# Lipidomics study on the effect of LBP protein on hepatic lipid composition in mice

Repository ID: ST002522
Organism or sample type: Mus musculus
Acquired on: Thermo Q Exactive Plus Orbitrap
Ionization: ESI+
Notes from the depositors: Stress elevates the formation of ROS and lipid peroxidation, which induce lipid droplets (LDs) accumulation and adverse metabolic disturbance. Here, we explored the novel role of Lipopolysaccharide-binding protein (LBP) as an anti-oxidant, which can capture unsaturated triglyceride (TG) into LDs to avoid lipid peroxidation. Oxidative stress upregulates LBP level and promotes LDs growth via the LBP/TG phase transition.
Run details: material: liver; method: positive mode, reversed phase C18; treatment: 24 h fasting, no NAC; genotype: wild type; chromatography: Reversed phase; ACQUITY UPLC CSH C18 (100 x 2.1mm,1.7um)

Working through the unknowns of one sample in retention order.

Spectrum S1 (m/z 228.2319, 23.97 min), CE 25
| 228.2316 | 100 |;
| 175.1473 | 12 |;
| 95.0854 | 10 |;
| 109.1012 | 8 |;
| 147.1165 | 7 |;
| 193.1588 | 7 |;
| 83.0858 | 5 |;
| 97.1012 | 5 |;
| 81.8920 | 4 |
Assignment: Ion formula probably C14H30NO+. This ion alone may not settle the call. The spectrum may be mixed.

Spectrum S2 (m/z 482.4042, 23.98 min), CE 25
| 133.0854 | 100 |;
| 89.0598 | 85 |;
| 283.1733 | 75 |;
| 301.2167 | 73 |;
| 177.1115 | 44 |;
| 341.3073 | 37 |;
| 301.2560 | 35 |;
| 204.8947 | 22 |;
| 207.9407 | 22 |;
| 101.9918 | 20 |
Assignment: Ion formula C25H56NO7+; adduct and structure open. This scan alone may not settle the call.

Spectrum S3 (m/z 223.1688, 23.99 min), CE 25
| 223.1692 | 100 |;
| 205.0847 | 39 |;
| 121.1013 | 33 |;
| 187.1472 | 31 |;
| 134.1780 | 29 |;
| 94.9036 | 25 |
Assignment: Ion formula C14H23O2+; adduct and structure open. This scan alone may not settle the call.

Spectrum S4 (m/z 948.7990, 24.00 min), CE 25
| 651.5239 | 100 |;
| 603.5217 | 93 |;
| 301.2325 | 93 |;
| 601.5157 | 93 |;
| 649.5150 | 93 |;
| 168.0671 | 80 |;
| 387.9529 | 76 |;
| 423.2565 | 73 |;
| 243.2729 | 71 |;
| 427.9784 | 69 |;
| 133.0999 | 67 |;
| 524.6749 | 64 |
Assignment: Ion formula probably C61H106NO6+.
